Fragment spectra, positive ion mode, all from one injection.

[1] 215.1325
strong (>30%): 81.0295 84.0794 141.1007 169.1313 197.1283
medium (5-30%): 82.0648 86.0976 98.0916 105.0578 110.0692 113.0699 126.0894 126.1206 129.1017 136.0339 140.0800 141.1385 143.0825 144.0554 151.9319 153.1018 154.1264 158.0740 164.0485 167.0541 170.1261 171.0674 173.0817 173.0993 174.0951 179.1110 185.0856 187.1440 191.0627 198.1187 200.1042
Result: Precursor loses 2 H2O to 179.1110. By mass alone: 141.1385 C8H17N2+, 84.0794 C5H10N+, 82.0648 C5H8N+. Observed at 0.7 min.

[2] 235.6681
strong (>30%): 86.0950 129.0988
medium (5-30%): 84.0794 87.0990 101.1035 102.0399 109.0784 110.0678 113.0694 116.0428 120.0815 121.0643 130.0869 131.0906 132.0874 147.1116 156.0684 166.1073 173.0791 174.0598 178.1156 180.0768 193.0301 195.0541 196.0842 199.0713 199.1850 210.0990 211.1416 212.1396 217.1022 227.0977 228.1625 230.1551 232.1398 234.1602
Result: No annotation. Observed at 1.1 min.

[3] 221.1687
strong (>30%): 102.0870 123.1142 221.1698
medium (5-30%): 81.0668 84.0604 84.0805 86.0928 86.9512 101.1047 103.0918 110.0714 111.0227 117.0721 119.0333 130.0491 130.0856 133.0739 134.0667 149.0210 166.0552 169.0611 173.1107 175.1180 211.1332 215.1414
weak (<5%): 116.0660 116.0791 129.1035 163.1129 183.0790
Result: No confident match or formula. Observed at 1.6 min.

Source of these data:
Source given for the study: Homo sapiens
Instrument: maXis
Preparation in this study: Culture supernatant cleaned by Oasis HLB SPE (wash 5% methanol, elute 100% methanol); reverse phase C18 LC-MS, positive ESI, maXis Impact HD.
Sample: method: C18 reverse phase, positive ESI, maXis Impact HD; medium: reinforced clostridial medium; material: culture supernatant; extract: SPE, 100% methanol elution; setting: anaerobic
Data set: HMP cultures full set
Tags: bacteria, cultures, gut
Accession: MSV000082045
